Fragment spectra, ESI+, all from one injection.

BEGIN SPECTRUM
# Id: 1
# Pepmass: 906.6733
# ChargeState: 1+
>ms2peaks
57.0340, 128 = C3H5O+
59.0496, 999 = C3H7O+
99.0806, 60 = C6H11O+
115.0754, 76 = C6H11O2+
117.0909, 368 = C6H13O2+
175.1328, 125 = C9H19O3+
END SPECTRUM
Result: Likely CC(O)COC(C)COC(C)COC(C)COC(C)COC(C)COC(C)COC(C)COC(C)COC(C)COC(C)COC(C)COC(C)COC(C)COC(C)CO (C45H92O16, [M+NH4]+). Class: Organooxygen compounds. It comes off at 6.8 min.
Structure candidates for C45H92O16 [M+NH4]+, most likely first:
  0.78 CC(O)COC(C)COC(C)COC(C)COC(C)COC(C)COC(C)COC(C)COC(C)COC(C)COC(C)COC(C)COC(C)COC(C)COC(C)CO
  0.22 none of these

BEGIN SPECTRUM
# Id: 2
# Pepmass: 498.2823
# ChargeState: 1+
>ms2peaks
57.0704, 77 = C4H9+
67.0548, 55 = C5H7+
71.0861, 131 = C5H11+
85.1016, 83 = C6H13+
88.0395, 654 = C3H6NO2+
88.9072, 56
95.0858, 89 = C7H11+
104.1073, 80 = C5H14NO+
106.0504, 358 = C3H8NO3+
155.0106, 469 = C3H8O5P+
313.2737, 999 = C19H37O3+
314.2789, 75
393.2456, 87
END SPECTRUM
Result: A weak lead: LPS 16:0, C22H44NO9P, [M+H]+. It comes off at 6.8 min.

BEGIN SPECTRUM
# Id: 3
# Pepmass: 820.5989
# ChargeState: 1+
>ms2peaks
86.0966, 48
87.0442, 105 = C4H7O2+
89.0598, 999 = C4H9O2+
133.0859, 566 = C6H13O3+
177.1126, 141 = C8H17O4+
END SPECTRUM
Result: Tentatively CCCCCCCCCCCCOCCOCCOCCOCCOCCOCCOCCOCCOCCOCCOCCOCCOCCOCCO or a related isomer (C40H82O15, [M+NH4]+). Class: Organooxygen compounds. It comes off at 6.9 min.
Structure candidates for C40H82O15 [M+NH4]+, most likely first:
  0.53 CCCCCCCCCCCCOCCOCCOCCOCCOCCOCCOCCOCCOCCOCCOCCOCCOCCOCCO
  0.47 none of these

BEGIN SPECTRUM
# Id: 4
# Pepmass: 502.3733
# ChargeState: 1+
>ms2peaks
57.0703, 106 = C4H9+
71.0858, 256 = C5H11+
85.1013, 175 = C6H13+
87.0439, 44 = C4H7O2+
89.0597, 999
121.0647, 264 = C8H9O+
133.0860, 495
147.0807, 46 = C10H11O+
165.0910, 223 = C10H13O2+
177.1120, 105
209.1172, 46 = C12H17O3+
247.2057, 109 = C17H27O+
291.2311, 203
359.2055, 230 = C18H31O7+
END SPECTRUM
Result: Tentatively CCCCCCCCCc1ccc(OCCOCCOCCOCCOCCOCCO)cc1 or a related isomer (C27H48O7, [M+NH4]+). Class: Benzene and substituted derivatives. It comes off at 6.9 min.
Structure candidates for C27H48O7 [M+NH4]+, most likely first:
  0.21 CCCCCCC(C)(C)c1ccc(OCCOCCOCCOCCOCCOCCO)cc1
  0.14 CCCCCCCCCc1ccc(OCCOCCOCCOCCOCCOCCO)cc1
  0.65 none of these

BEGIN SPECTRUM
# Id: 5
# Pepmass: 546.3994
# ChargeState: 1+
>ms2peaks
57.0703, 102 = C4H9+
71.0859, 221 = C5H11+
85.1012, 105 = C6H13+
86.0964, 119
87.0443, 42 = C4H7O2+
89.0597, 645
104.1069, 999
121.0649, 149 = C8H9O+
133.0861, 426
146.9819, 146
165.0907, 160 = C10H13O2+
177.1120, 90
209.1171, 79 = C12H17O3+
247.2054, 118 = C17H27O+
291.2316, 129 = C19H31O2+
487.2784, 352
END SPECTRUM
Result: Ion formula probably C29H56NO8+. It comes off at 6.9 min.

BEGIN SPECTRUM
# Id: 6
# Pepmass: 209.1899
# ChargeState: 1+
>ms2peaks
55.0548, 258 = C4H7+
57.0706, 117 = C4H9+
67.0548, 131 = C5H7+
69.0703, 579 = C5H9+
81.0701, 268 = C6H9+
83.0858, 328 = C6H11+
93.0699, 180 = C7H9+
95.0856, 424 = C7H11+
97.0651, 95 = C6H9O+
97.1012, 294 = C7H13+
107.0857, 192 = C8H11+
109.1012, 384 = C8H13+
111.0809, 101 = C7H11O+
111.1168, 136 = C8H15+
117.9595, 999
121.1013, 384 = C9H13+
123.1175, 123 = C9H15+
135.1167, 333 = C10H15+
135.9702, 206
149.1331, 102 = C11H17+
191.1796, 530 = C14H23+
209.1901, 919 = precursor
END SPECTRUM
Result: Composition C14H25O+; not identified further. Class: Fatty Acyls. It comes off at 6.9 min.

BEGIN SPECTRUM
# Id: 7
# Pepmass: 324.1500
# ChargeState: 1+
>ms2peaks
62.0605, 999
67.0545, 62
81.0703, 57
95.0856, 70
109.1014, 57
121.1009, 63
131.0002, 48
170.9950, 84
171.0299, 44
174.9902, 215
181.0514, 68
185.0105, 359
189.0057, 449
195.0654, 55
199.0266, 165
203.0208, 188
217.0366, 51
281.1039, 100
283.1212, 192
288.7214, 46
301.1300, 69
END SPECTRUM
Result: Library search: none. No confident formula. Fragments with one fitting formula: 121.1009 C9H13+, 109.1014 C8H13+, 95.0856 C7H11+, 81.0703 C6H9+, 67.0545 C5H7+, 62.0605 C2H8NO+. It comes off at 7.0 min.

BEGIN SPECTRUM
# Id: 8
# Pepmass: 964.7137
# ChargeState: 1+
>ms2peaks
57.0339, 143 = C3H5O+
59.0496, 999 = C3H7O+
87.0442, 53 = C4H7O2+
99.0806, 56 = C6H11O+
115.0754, 118 = C6H11O2+
117.0911, 389 = C6H13O2+
175.1329, 162 = C9H19O3+
END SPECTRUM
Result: Likely CC(O)COC(C)COC(C)COC(C)COC(C)COC(C)COC(C)COC(C)COC(C)COC(C)COC(C)COC(C)COC(C)COC(C)COC(C)COC(C)CO (C48H98O17, [M+NH4]+). Class: Organooxygen compounds. It comes off at 7.1 min.
Structure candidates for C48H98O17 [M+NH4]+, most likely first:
  0.74 CC(O)COC(C)COC(C)COC(C)COC(C)COC(C)COC(C)COC(C)COC(C)COC(C)COC(C)COC(C)COC(C)COC(C)COC(C)COC(C)CO
  0.26 none of these

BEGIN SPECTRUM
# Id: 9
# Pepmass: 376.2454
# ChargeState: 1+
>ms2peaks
53.0436, 19
57.0704, 110 = C4H9+
71.0858, 99 = C5H11+
79.1097, 23
85.1014, 51 = C6H13+
89.0597, 237
133.0858, 32
195.1227, 56
197.1603, 29
204.0997, 39 = C10H15NNaO2+
264.1201, 32 = C12H19NNaO4+
316.2258, 35 = C18H31NNaO2+
376.2459, 999 = precursor
END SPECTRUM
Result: Ion C20H35NNaO4+, likely [M+Na]+ of C20H35NO4; structure open. It comes off at 7.3 min.

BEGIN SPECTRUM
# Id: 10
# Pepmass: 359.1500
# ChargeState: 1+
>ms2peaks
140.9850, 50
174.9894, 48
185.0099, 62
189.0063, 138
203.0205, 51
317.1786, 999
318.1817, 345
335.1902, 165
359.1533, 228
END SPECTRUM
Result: Ion formula probably C20H23O6+. May be an in-source fragment. Much of the strong signal is not assigned to this ion. It comes off at 7.4 min.

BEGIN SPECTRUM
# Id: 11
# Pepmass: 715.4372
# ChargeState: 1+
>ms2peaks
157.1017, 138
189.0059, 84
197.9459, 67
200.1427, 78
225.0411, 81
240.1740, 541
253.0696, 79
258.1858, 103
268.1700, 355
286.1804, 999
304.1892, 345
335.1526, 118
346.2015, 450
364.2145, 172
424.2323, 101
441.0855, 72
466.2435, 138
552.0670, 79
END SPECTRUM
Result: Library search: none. Ranked ion formulas (unconfirmed): C36H63N2O12+ (89% of fragment height). Fragments with one fitting formula: 157.1017 C12H13+. It comes off at 7.5 min.

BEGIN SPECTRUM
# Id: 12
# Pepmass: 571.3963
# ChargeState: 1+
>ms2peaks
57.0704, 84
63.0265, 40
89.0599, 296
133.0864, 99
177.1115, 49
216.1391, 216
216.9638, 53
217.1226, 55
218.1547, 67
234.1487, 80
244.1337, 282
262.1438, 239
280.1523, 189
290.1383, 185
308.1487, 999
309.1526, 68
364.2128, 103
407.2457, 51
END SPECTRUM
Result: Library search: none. Ranked ion formulas (unconfirmed): C30H55N2O8+ (86% of fragment height). Fragments with one fitting formula: 133.0864 C6H13O3+, 89.0599 C4H9O2+, 57.0704 C4H9+. Commonly read as 89.0599 (polyethylene glycol unit), though other structures fit. It comes off at 7.5 min.

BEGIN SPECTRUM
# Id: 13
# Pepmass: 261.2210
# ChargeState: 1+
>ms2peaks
67.0547, 115 = C5H7+
79.0544, 63 = C6H7+
81.0701, 188 = C6H9+
93.0699, 206 = C7H9+
95.0856, 171 = C7H11+
105.0700, 67 = C8H9+
107.0856, 189 = C8H11+
109.1011, 168 = C8H13+
121.1012, 312 = C9H13+
131.0856, 167 = C10H11+
133.1011, 186 = C10H13+
135.1169, 205 = C10H15+
145.1014, 173 = C11H13+
147.1168, 71 = C11H15+
149.1329, 173 = C11H17+
159.1168, 149 = C12H15+
161.1324, 137 = C12H17+
163.1483, 181 = C12H19+
173.1328, 174 = C13H17+
187.1481, 155 = C14H19+
243.2111, 584 = C18H27+
261.2211, 999 = precursor
END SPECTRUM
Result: A weak lead: FA 18:3, C18H30O2, [M+H-H2O]+. It comes off at 7.5 min.

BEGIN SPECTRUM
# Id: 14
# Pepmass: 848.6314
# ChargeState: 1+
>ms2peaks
87.0442, 150 = C4H7O2+
89.0597, 999 = C4H9O2+
117.0911, 43 = C6H13O2+
133.0859, 551 = C6H13O3+
177.1117, 56 = C8H17O4+
END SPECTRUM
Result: Ion C42H90NO15+, likely [M+NH4]+ of C42H86O15; structure open. It comes off at 7.5 min.
Structure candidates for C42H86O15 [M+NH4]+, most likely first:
  0.47 CCCCCCCCCCCCCCOCCOCCOCCOCCOCCOCCOCCOCCOCCOCCOCCOCCOCCOCCO
  0.53 none of these

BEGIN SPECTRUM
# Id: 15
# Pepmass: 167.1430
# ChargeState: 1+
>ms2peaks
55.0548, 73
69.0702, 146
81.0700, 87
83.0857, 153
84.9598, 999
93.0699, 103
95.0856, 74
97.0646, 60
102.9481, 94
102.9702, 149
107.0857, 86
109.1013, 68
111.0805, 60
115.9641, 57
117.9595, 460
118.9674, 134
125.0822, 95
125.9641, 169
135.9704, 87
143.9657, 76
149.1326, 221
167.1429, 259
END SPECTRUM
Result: Composition C11H19O+; not identified further. Much of the strong signal is not assigned to this ion. It comes off at 7.7 min.

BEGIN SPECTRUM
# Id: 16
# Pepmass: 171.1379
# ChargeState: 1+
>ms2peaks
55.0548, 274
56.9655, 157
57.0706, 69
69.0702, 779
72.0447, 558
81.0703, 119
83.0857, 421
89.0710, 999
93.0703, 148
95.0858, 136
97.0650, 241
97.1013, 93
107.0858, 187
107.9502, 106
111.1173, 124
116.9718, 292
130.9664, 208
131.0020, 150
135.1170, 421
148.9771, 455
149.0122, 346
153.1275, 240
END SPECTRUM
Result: Ion C10H19O2+, likely [M+H]+ of C10H18O2; structure open. It comes off at 7.7 min.

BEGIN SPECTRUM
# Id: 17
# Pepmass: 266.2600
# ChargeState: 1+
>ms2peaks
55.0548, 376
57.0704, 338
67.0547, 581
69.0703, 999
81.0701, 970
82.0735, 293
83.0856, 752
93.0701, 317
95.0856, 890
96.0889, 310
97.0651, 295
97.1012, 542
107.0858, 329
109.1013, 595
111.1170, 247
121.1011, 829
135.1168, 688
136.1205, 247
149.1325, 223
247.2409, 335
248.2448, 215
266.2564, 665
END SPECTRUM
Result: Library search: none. No confident formula. Fragments with one fitting formula: 149.1325 C11H17+, 135.1168 C10H15+, 121.1011 C9H13+, 111.1170 C8H15+, 109.1013 C8H13+, 107.0858 C8H11+, 97.1012 C7H13+, 95.0856 C7H11+, 93.0701 C7H9+, 83.0856 C6H11+, 81.0701 C6H9+, 69.0703 C5H9+, 67.0547 C5H7+, 57.0704 C4H9+, 55.0548 C4H7+. It comes off at 7.8 min.

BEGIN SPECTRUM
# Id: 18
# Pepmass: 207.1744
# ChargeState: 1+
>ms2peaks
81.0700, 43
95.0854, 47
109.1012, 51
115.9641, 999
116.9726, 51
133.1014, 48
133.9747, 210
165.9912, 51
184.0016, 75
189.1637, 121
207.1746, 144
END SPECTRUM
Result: Ion C14H23O+, likely [M+H]+ of C14H22O; structure open. Much of the strong signal is not assigned to this ion. It comes off at 7.9 min.

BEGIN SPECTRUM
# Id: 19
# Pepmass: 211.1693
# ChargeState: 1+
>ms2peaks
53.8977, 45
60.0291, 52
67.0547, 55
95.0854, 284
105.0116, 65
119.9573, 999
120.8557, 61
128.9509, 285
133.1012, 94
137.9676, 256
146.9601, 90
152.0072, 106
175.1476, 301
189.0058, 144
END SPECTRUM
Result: Composition C13H23O2+; not identified further. This ion alone may not settle the call. Much of the strong signal is not assigned to this ion. It comes off at 7.9 min.

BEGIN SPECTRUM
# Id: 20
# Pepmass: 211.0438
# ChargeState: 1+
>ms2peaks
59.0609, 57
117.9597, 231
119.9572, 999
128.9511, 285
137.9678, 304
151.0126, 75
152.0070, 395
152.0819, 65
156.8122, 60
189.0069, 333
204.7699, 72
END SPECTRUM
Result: Reads as inorganic or metal-containing ion. It comes off at 8.2 min.

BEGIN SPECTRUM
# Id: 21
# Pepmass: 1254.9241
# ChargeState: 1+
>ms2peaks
57.0341, 202 = C3H5O+
59.0496, 999 = C3H7O+
87.0442, 50 = C4H7O2+
99.0804, 73 = C6H11O+
115.0755, 143 = C6H11O2+
117.0912, 403 = C6H13O2+
175.1332, 150 = C9H19O3+
END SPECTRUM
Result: Likely CC(O)COC(C)COC(C)COC(C)COC(C)COC(C)COC(C)COC(C)COC(C)COC(C)COC(C)COC(C)COC(C)COC(C)COC(C)COC(C)COC(C)COC(C)COC(C)COC(C)COC(C)CO (C63H128O22, [M+NH4]+). It comes off at 8.3 min.
Structure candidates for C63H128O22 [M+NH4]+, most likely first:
  0.74 CC(O)COC(C)COC(C)COC(C)COC(C)COC(C)COC(C)COC(C)COC(C)COC(C)COC(C)COC(C)COC(C)COC(C)COC(C)COC(C)COC(C)COC(C)COC(C)COC(C)COC(C)CO
  0.26 none of these

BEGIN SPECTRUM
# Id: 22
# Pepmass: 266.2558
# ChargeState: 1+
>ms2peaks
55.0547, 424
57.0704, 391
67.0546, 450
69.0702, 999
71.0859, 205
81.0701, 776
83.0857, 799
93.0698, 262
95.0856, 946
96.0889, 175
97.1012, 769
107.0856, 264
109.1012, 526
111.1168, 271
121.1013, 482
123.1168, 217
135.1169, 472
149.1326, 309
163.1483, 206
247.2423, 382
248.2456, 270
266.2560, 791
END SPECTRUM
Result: A weak lead: FA 18:1, C18H34O2, [M+H-H2O]+. What was isolated is the M+1 isotope of that ion. It comes off at 8.3 min.

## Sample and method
Source: Mus musculus
Acquired on: Q Exactive
Preparation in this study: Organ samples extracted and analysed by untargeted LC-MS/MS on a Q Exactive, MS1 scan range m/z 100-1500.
Sex: female
Material: spleen
Title: ABX 3D Mouse Plates 22-28
